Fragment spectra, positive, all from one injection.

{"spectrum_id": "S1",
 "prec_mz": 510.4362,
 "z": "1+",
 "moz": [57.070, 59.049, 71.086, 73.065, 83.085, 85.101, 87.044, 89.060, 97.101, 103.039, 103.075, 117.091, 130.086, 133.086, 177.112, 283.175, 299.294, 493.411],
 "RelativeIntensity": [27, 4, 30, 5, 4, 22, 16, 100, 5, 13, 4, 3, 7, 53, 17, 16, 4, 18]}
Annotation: [M+NH4]+ of C27H56O7; a weak lead is CCCCCCCCCCCCCCCOCCOCCOCCOCCOCCOCCO or something close to it. Likely class: Organooxygen compounds. Estimated probability 0.52. It comes off at 8.0 min.
Chance of each structure for C27H56O7 [M+NH4]+: CCCCCCCCCCCCCCCOCCOCCOCCOCCOCCOCCO (36%); CCCCCCCCCCCCOCCOCCOCCOCCOCCOCCOC(C)C (5%); not listed (59%)
Peaks: 493.411: C27H57O7+; 283.175: C12H27O7+; 103.039: C4H7O3+; 97.101: C7H13+; 87.044: C4H7O2+; 85.101: C6H13+; 83.085: C6H11+; 73.065: C4H9O+; 71.086: C5H11+; 59.049: C3H7O+; 57.070: C4H9+

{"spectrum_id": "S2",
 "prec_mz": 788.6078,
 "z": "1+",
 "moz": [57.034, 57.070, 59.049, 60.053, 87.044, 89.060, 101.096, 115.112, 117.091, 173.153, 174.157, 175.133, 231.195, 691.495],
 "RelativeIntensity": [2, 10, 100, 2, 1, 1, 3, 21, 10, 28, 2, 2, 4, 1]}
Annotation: C40H86NO13+; most likely C40H82O13 as [M+NH4]+. No structure assigned. Likely class: Organooxygen compounds. Estimated probability 0.88. It comes off at 8.1 min.
Chance of each structure for C40H82O13 [M+NH4]+: CCCCOCC(C)OCC(C)OCC(C)OCC(C)OCC(C)OCC(C)OCC(C)OCC(C)OCC(C)OCC(C)OCC(C)OCC(C)O (40%); CCCCOC(C)COC(C)COC(C)COC(C)COC(C)COC(C)COC(C)COC(C)COC(C)COC(C)COC(C)COC(C)CO (26%); not listed (34%)
Peaks: 173.153: C10H21O2+; 117.091: C6H13O2+; 115.112: C7H15O+; 59.049: C3H7O+; 57.070: C4H9+

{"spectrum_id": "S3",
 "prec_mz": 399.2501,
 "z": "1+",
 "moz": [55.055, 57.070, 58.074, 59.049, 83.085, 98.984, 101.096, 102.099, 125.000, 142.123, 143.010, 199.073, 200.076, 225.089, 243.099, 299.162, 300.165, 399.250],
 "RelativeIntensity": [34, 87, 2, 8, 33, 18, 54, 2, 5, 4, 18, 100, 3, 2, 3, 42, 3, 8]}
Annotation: [M+H]+ of C18H39O7P, probably Tri(butoxyethyl)phosphate, CCCCOCCOP(=O)(OCCOCCCC)OCCOCCCC. Likely class: Organic phosphoric acids and derivatives. Estimated probability 0.80. It comes off at 8.3 min.
Chance of each structure for C18H39O7P [M+H]+: Tri(butoxyethyl)phosphate, CCCCOCCOP(=O)(OCCOCCCC)OCCOCCCC (80%); not listed (20%)
Peaks: 399.250: precursor; 299.162: C12H28O6P+ from *OP(=O)(OCCOCCCC)OCCOCCCC; 199.073: C6H16O5P+; 143.010: C2H8O5P+; 125.000: C2H6O4P+; 101.096: C6H13O+ from *CCOCCCC; 98.984: H4O4P+; 83.085: C6H11+; 59.049: C3H7O+; 57.070: C4H9+ from *CCCC; 55.055: C4H7+

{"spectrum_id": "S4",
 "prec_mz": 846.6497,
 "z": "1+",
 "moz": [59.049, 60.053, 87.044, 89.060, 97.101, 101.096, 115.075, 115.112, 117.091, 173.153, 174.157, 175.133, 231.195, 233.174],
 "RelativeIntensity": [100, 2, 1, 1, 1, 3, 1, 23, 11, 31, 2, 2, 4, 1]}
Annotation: C43H92NO14+; most likely C43H88O14 as [M+NH4]+. No structure assigned. Likely class: Organooxygen compounds. A better scan would help confirm this. Estimated probability 0.77. It comes off at 8.4 min.
Chance of each structure for C43H88O14 [M+NH4]+: CCCCCCCCCCCCOCC(C)OCC(C)OCC(C)OCC(C)OCC(C)OCCOCCOCCOCCOCCOCCOCCOCCO (in silico) (10%); not listed (90%)
Peaks: 173.153: C10H21O2+; 117.091: C6H13O2+; 115.112: C7H15O+; 59.049: C3H7O+

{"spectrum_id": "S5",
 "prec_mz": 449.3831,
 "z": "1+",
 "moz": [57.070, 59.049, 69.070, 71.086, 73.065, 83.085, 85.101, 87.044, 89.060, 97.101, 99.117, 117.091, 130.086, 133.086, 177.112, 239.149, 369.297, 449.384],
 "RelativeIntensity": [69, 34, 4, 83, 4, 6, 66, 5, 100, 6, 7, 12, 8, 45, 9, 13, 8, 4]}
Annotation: [M+H]+ of C25H52O6; a weak lead is CCCCCCCCCCCCCCCOCCOCCOCCOCCOCCO or something close to it. Likely class: Organooxygen compounds. Estimated probability 0.61. It comes off at 8.4 min.
Chance of each structure for C25H52O6 [M+H]+: CCCCCCCCCCCCCCCOCCOCCOCCOCCOCCO (61%); not listed (39%)
Peaks: 449.384: precursor; 239.149: C10H23O6+; 117.091: C6H13O2+; 99.117: C7H15+; 97.101: C7H13+; 87.044: C4H7O2+; 85.101: C6H13+; 83.085: C6H11+; 73.065: C4H9O+; 71.086: C5H11+; 69.070: C5H9+; 59.049: C3H7O+; 57.070: C4H9+

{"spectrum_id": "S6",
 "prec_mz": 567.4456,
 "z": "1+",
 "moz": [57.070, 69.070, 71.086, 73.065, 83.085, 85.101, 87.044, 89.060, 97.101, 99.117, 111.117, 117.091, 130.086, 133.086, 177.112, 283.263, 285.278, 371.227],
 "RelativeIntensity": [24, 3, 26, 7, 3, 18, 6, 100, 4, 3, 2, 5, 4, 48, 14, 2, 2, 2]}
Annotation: [M+H]+ of C30H62O9; a weak lead is CCCCCCCCCCCCCCOCCOCCOCCOCCOCCOCCOCCOCCO or something close to it. Likely class: Organooxygen compounds. Estimated probability 0.51. It comes off at 8.1 min.
Chance of each structure for C30H62O9 [M+H]+: CCCCCCCCCCCCCCOCCOCCOCCOCCOCCOCCOCCOCCO (51%); not listed (49%)
Peaks: 177.112: C8H17O4+; 117.091: C6H13O2+; 97.101: C7H13+; 89.060: C4H9O2+; 87.044: C4H7O2+; 85.101: C6H13+; 73.065: C4H9O+; 71.086: C5H11+; 57.070: C4H9+

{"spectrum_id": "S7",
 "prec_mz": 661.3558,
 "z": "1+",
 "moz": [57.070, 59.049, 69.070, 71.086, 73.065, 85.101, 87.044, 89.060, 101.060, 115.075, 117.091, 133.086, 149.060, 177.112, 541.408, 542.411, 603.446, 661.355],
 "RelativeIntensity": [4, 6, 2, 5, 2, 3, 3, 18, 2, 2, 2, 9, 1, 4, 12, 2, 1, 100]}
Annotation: Low-mass fragments fit 117.091 C6H13O2+, 115.075 C6H11O2+, 101.060 C5H9O2+, 89.060 C4H9O2+, 87.044 C4H7O2+, 85.101 C6H13+, 73.065 C4H9O+, 71.086 C5H11+, 69.070 C5H9+, 59.049 C3H7O+, 57.070 C4H9+. Possible markers: 89.060 (polyethylene glycol unit). No formula scored well. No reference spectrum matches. It comes off at 8.3 min.

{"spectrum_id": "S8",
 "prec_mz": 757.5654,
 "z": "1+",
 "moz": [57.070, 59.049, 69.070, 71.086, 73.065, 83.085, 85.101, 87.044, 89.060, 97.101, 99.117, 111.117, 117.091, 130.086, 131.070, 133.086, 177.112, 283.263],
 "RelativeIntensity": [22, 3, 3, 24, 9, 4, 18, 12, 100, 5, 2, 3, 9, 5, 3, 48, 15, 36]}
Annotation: C39H81O13+; most likely C39H80O13 as [M+H]+. No structure assigned. Likely class: Organooxygen compounds. Estimated probability 0.94. It comes off at 8.3 min.
Chance of each structure for C39H80O13 [M+H]+: CCCCCCCCCCCCCCCOCCOCCOCCOCCOCCOCCOCCOCCOCCOCCOCCOCCO (18%); CCCCCCCCCCCCOCCOCCOCCOCCOCCOCCOCCOCCOCCOCCOCCOCCOC(C)C (6%); CCCCCCCCCCCCCOCC(C)OCC(C)OCCOCCOCCOCCOCCOCCOCCOCCOCCOCCO (in silico) (3%); not listed (73%)
Peaks: 283.263: C18H35O2+; 177.112: C8H17O4+; 117.091: C6H13O2+; 97.101: C7H13+; 89.060: C4H9O2+; 87.044: C4H7O2+; 85.101: C6H13+; 73.065: C4H9O+; 71.086: C5H11+; 57.070: C4H9+

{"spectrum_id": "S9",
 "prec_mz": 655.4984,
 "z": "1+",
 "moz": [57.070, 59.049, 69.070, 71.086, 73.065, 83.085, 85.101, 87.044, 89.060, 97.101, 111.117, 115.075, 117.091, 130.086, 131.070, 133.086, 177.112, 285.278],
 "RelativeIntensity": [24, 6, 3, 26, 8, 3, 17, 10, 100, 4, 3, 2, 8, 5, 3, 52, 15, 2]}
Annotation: [M+H]+ of C34H70O11; a weak lead is CCCCCCCCCCCCCCOCCOCCOCCOCCOCCOCCOCCOCCOCCOCCO or something close to it. Likely class: Organooxygen compounds. Estimated probability 0.67. It comes off at 8.0 min.
Chance of each structure for C34H70O11 [M+H]+: CCCCCCCCCCCCCCOCCOCCOCCOCCOCCOCCOCCOCCOCCOCCO (67%); not listed (33%)
Peaks: 177.112: C8H17O4+; 117.091: C6H13O2+; 97.101: C7H13+; 89.060: C4H9O2+; 87.044: C4H7O2+; 85.101: C6H13+; 73.065: C4H9O+; 71.086: C5H11+; 59.049: C3H7O+; 57.070: C4H9+

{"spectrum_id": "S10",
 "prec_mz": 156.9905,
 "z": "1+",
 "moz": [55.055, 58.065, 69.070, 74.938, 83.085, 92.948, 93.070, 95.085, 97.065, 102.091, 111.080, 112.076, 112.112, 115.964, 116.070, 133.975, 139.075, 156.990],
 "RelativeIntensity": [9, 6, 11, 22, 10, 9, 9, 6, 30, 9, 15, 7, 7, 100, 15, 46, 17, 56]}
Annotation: Reads as inorganic or metal-containing ion. A better scan would help confirm this. Estimated probability 0.78. It comes off at 8.3 min.

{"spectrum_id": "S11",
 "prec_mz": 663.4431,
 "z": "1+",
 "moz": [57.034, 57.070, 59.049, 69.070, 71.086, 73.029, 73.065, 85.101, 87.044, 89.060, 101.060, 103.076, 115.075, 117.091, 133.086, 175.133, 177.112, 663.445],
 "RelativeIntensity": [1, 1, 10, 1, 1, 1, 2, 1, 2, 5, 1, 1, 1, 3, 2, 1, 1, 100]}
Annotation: Best ion formula, uncertain: C33H68KO10+. Another ion of the same compound would help confirm this. Estimated probability 0.69. It comes off at 8.3 min.
Peaks: 663.445: precursor; 177.112: C8H17O4+; 175.133: C9H19O3+; 117.091: C6H13O2+; 115.075: C6H11O2+; 103.076: C5H11O2+; 101.060: C5H9O2+; 89.060: C4H9O2+; 87.044: C4H7O2+; 85.101: C6H13+; 73.065: C4H9O+; 73.029: C3H5O2+; 71.086: C5H11+; 69.070: C5H9+; 59.049: C3H7O+; 57.070: C4H9+; 57.034: C3H5O+

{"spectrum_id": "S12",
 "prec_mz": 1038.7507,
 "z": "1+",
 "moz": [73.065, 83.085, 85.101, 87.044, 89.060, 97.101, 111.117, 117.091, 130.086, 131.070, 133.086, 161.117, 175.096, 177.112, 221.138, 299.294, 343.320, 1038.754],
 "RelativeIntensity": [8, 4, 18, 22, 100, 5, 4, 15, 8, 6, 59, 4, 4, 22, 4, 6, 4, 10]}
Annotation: Best ion formula, uncertain: C51H108NO19+. Estimated probability 0.58. It comes off at 8.1 min.
Chance of each structure for C51H104O19 [M+NH4]+: CCCCCCCCCCCCCCCOCCOCCOCCOCCOCCOCCOCCOCCOCCOCCOCCOCCOCCOCCOCCOCCOCCOCCO (19%); CCCCCCCCCCCCCOCC(C)OCC(C)OCCOCCOCCOCCOCCOCCOCCOCCOCCOCCOCCOCCOCCOCCOCCOCCO (in silico) (3%); CCCCCCCCCCCCCOCCOCCOCCOCCOCCOCCOCCOCCOCCOCCOCCOCCOCCOCCOCCOCCOCCOCCOCC (in silico) (3%); not listed (75%)
Peaks: 1038.754: precursor; 299.294: C19H39O2+; 221.138: C10H21O5+; 177.112: C8H17O4+; 131.070: C6H11O3+; 117.091: C6H13O2+; 97.101: C7H13+; 89.060: C4H9O2+; 87.044: C4H7O2+; 85.101: C6H13+; 73.065: C4H9O+

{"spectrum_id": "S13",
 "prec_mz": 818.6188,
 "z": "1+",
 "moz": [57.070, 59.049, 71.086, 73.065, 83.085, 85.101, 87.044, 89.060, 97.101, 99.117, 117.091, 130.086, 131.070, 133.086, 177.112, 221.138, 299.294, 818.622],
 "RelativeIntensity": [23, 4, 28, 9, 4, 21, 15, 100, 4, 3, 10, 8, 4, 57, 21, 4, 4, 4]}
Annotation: [M+NH4]+ of C41H84O14; a weak lead is CCCCCCCCCCCCCCCOCCOCCOCCOCCOCCOCCOCCOCCOCCOCCOCCOCCOCCO or something close to it. Likely class: Organooxygen compounds. Estimated probability 0.51. It comes off at 8.2 min.
Chance of each structure for C41H84O14 [M+NH4]+: CCCCCCCCCCCCCCCOCCOCCOCCOCCOCCOCCOCCOCCOCCOCCOCCOCCOCCO (51%); not listed (49%)
Peaks: 818.622: precursor; 177.112: C8H17O4+; 131.070: C6H11O3+; 117.091: C6H13O2+; 97.101: C7H13+; 89.060: C4H9O2+; 87.044: C4H7O2+; 85.101: C6H13+; 73.065: C4H9O+; 71.086: C5H11+; 59.049: C3H7O+; 57.070: C4H9+

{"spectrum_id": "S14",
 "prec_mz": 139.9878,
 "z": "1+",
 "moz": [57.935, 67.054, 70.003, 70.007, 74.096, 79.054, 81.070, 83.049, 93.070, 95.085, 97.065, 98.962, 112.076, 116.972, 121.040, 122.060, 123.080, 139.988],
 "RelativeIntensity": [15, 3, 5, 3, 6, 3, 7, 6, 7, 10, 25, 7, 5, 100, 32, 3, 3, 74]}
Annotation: Reads as inorganic or metal-containing ion. A better scan would help confirm this. Estimated probability 0.78. It comes off at 8.4 min.

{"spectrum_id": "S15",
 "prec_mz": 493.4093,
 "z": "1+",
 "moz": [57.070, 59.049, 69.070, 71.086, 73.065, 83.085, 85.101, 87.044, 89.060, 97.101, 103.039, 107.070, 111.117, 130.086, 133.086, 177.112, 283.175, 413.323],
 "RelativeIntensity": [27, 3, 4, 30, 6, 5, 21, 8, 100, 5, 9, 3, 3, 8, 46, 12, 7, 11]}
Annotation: [M+H]+ of C27H56O7; a weak lead is CCCCCCCCCCCCCCCOCCOCCOCCOCCOCCOCCO or something close to it. Estimated probability 0.54. It comes off at 8.0 min.
Chance of each structure for C27H56O7 [M+H]+: CCCCCCCCCCCCCCCOCCOCCOCCOCCOCCOCCO (54%); not listed (46%)
Peaks: 283.175: C12H27O7+; 103.039: C4H7O3+; 97.101: C7H13+; 87.044: C4H7O2+; 85.101: C6H13+; 83.085: C6H11+; 73.065: C4H9O+; 71.086: C5H11+; 57.070: C4H9+

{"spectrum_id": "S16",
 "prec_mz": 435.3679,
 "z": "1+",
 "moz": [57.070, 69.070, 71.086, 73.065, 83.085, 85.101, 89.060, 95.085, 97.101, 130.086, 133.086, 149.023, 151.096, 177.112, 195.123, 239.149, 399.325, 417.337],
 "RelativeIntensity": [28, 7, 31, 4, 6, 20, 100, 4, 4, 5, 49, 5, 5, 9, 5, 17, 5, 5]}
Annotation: [M+H]+ of C24H50O6; a weak lead is CCCCCCCCCCCCCCOCCOCCOCCOCCOCCO or something close to it. Estimated probability 0.53. It comes off at 8.2 min.
Chance of each structure for C24H50O6 [M+H]+: CCCCCCCCCCCCCCOCCOCCOCCOCCOCCO (53%); not listed (47%)
Peaks: 239.149: C10H23O6+; 195.123: C8H19O5+; 151.096: C6H15O4+; 97.101: C7H13+; 85.101: C6H13+; 83.085: C6H11+; 71.086: C5H11+; 69.070: C5H9+; 57.070: C4H9+

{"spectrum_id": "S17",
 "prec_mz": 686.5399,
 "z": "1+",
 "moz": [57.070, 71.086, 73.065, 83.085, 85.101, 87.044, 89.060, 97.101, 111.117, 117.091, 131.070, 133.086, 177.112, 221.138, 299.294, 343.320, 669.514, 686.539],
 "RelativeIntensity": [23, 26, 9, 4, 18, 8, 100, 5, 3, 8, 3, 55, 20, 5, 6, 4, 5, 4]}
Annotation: [M+NH4]+ of C35H72O11; a weak lead is CCCCCCCCCCCCCCCOCCOCCOCCOCCOCCOCCOCCOCCOCCOCCO or something close to it. Estimated probability 0.52. It comes off at 8.3 min.
Chance of each structure for C35H72O11 [M+NH4]+: CCCCCCCCCCCCCCCOCCOCCOCCOCCOCCOCCOCCOCCOCCOCCO (40%); not listed (60%)
Peaks: 686.539: precursor; 669.514: C35H73O11+; 299.294: C19H39O2+; 221.138: C10H21O5+; 177.112: C8H17O4+; 117.091: C6H13O2+; 97.101: C7H13+; 89.060: C4H9O2+; 87.044: C4H7O2+; 85.101: C6H13+; 83.085: C6H11+; 73.065: C4H9O+; 71.086: C5H11+; 57.070: C4H9+

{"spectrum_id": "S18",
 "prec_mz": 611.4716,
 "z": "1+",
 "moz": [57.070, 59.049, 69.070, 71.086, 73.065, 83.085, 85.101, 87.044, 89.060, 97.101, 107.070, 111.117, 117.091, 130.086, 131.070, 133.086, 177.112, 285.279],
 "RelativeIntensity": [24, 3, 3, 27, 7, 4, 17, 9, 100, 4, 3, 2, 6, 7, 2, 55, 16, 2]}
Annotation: [M+H]+ of C32H66O10; a weak lead is CCCCCCCCCCCCCCOCCOCCOCCOCCOCCOCCOCCOCCOCCO or something close to it. Likely class: Organooxygen compounds. Estimated probability 0.55. It comes off at 8.1 min.
Chance of each structure for C32H66O10 [M+H]+: CCCCCCCCCCCCCCOCCOCCOCCOCCOCCOCCOCCOCCOCCO (55%); not listed (45%)
Peaks: 177.112: C8H17O4+; 117.091: C6H13O2+; 97.101: C7H13+; 89.060: C4H9O2+; 87.044: C4H7O2+; 85.101: C6H13+; 73.065: C4H9O+; 71.086: C5H11+; 57.070: C4H9+

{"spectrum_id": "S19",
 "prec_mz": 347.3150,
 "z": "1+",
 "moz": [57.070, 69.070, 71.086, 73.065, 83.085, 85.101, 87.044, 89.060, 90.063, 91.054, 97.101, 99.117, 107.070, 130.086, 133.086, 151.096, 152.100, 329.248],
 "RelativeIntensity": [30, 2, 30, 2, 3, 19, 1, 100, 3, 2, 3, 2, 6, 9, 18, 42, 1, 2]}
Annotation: Likely 2-[2-(2-tetradecoxyethoxy)ethoxy]ethanol, CCCCCCCCCCCCCCOCCOCCOCCO or a close isomer (C20H42O4, [M+H]+). Likely class: Organooxygen compounds. Estimated probability 0.71. It comes off at 8.2 min.
Chance of each structure for C20H42O4 [M+H]+: 2-[2-(2-tetradecoxyethoxy)ethoxy]ethanol, CCCCCCCCCCCCCCOCCOCCOCCO (71%); not listed (29%)
Peaks: 151.096: C6H15O4+; 107.070: C4H11O3+; 85.101: C6H13+; 71.086: C5H11+; 57.070: C4H9+

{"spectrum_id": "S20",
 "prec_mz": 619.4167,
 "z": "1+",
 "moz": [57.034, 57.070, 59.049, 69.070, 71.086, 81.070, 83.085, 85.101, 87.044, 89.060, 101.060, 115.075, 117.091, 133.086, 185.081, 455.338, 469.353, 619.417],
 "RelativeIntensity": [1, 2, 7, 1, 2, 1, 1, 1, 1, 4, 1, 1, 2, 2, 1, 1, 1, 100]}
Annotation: Best ion formula, uncertain: C31H64KO9+. Another ion of the same compound would help confirm this. Estimated probability 0.72. It comes off at 8.4 min.
Peaks: 619.417: precursor; 185.081: C9H13O4+; 117.091: C6H13O2+; 115.075: C6H11O2+; 101.060: C5H9O2+; 87.044: C4H7O2+; 85.101: C6H13+; 83.085: C6H11+; 81.070: C6H9+; 71.086: C5H11+; 69.070: C5H9+; 59.049: C3H7O+; 57.070: C4H9+; 57.034: C3H5O+

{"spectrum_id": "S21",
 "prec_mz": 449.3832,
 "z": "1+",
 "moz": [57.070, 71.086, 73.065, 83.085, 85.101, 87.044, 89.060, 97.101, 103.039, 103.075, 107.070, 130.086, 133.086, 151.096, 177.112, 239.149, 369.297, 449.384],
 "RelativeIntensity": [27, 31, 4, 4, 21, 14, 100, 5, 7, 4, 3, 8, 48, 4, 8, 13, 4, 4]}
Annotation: [M+H]+ of C25H52O6; a weak lead is CCCCCCCCCCCCCCCOCCOCCOCCOCCOCCO or something close to it. Likely class: Organooxygen compounds. Estimated probability 0.62. It comes off at 8.0 min.
Chance of each structure for C25H52O6 [M+H]+: CCCCCCCCCCCCCCCOCCOCCOCCOCCOCCO (62%); not listed (38%)
Peaks: 449.384: precursor; 239.149: C10H23O6+; 151.096: C6H15O4+; 103.039: C4H7O3+; 97.101: C7H13+; 87.044: C4H7O2+; 85.101: C6H13+; 73.065: C4H9O+; 71.086: C5H11+; 57.070: C4H9+

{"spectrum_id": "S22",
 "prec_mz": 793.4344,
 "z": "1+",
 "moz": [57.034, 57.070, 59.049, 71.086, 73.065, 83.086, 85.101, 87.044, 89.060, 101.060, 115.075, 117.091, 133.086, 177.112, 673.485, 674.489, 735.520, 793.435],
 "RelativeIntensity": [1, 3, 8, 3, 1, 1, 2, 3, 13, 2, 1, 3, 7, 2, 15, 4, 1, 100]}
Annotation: Low-mass fragments fit 117.091 C6H13O2+, 115.075 C6H11O2+, 101.060 C5H9O2+, 89.060 C4H9O2+, 87.044 C4H7O2+, 85.101 C6H13+, 83.086 C6H11+, 73.065 C4H9O+, 71.086 C5H11+, 59.049 C3H7O+, 57.070 C4H9+, 57.034 C3H5O+. Possible markers: 89.060 (polyethylene glycol unit). No formula scored well. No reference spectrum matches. It comes off at 8.3 min.

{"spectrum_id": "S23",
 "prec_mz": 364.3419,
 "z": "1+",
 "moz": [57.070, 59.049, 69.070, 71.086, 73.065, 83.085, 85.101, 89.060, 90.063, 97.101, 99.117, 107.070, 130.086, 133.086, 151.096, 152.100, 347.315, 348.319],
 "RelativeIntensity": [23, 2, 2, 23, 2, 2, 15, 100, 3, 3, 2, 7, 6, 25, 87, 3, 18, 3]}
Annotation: [M+NH4]+ of C20H42O4; a weak lead is 2-[2-(2-tetradecoxyethoxy)ethoxy]ethanol, CCCCCCCCCCCCCCOCCOCCOCCO or something close to it. Likely class: Organooxygen compounds. Estimated probability 0.60. It comes off at 8.2 min.
Chance of each structure for C20H42O4 [M+NH4]+: 2-[2-(2-tetradecoxyethoxy)ethoxy]ethanol, CCCCCCCCCCCCCCOCCOCCOCCO (60%); not listed (40%)
Peaks: 347.315: C20H43O4+; 151.096: C6H15O4+; 107.070: C4H11O3+; 85.101: C6H13+; 71.086: C5H11+; 57.070: C4H9+

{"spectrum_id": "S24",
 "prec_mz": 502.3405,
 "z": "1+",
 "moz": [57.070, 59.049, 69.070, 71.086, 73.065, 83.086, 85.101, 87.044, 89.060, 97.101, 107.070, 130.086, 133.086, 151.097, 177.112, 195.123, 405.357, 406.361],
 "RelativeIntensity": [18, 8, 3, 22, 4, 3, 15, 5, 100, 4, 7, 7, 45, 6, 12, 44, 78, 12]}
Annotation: [M+NH4]+ of C23H48O8S; a weak lead is CCCCCCCCCCCCCCCOCCOCCOCCOCCOS(=O)(=O)O or something close to it. Likely class: Organic sulfuric acids and derivatives. Estimated probability 0.64. It comes off at 8.3 min.
Chance of each structure for C23H48O8S [M+NH4]+: CCCCCCCCCCCCCCCOCCOCCOCCOCCOS(=O)(=O)O (64%); not listed (36%)
Peaks: 405.357: C23H49O5+; 195.123: C8H19O5+; 177.112: C8H17O4+; 151.097: C6H15O4+; 107.070: C4H11O3+; 89.060: C4H9O2+; 87.044: C4H7O2+; 85.101: C6H13+; 71.086: C5H11+; 59.049: C3H7O+; 57.070: C4H9+

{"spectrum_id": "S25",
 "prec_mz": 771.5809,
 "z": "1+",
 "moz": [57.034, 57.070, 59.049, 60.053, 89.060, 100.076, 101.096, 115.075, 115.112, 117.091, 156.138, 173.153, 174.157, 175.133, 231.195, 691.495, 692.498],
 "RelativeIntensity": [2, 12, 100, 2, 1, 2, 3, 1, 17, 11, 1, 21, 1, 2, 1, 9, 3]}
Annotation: Best ion formula, uncertain: C40H83O13+. Another ion of the same compound would help confirm this. Estimated probability 0.59. It comes off at 8.1 min.
Peaks: 173.153: C10H21O2+; 117.091: C6H13O2+; 115.112: C7H15O+; 59.049: C3H7O+; 57.070: C4H9+

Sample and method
Source given for the study: built environment
Acquired on: Q Exactive
Surface location: elevatorFloor
Method: C18 positive ESI Q Exactive Plus
Setting: research building
Extract: 50% ethanol
Material: linoleum surface swab
Project: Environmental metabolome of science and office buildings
Keywords: built environment
